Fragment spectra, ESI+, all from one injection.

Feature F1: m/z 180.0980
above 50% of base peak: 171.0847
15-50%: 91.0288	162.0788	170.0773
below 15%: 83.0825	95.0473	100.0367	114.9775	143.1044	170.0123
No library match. No formula scored well. It comes off at 55 s.

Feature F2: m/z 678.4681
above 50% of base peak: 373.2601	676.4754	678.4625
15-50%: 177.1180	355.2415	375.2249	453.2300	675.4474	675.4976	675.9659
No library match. No formula scored well. It comes off at 512 s.

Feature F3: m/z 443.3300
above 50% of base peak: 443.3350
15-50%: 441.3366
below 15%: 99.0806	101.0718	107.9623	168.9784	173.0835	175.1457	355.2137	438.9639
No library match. No formula scored well. Fragments with one fitting formula: 99.0806 C6H11O+. It comes off at 613 s.

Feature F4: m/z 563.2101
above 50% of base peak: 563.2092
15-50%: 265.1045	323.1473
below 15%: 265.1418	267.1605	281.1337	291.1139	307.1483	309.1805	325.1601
Best ion formula, uncertain: C28H35O12+. A better scan would help confirm this. It comes off at 152 s.

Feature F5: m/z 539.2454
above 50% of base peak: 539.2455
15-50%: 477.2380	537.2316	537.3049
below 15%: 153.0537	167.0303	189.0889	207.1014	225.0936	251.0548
Ion formula C25H40NaO11+; adduct and structure open. Another ion of the same compound would help confirm this. It comes off at 194 s.

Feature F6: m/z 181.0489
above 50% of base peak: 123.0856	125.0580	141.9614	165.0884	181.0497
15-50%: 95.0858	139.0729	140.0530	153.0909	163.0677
Best ion formula, uncertain: C9H9O4+. Possibly formed in the source. It comes off at 73 s.

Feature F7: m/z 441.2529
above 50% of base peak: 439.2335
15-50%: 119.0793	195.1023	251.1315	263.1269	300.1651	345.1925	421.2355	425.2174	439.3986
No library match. No formula scored well. It comes off at 256 s.
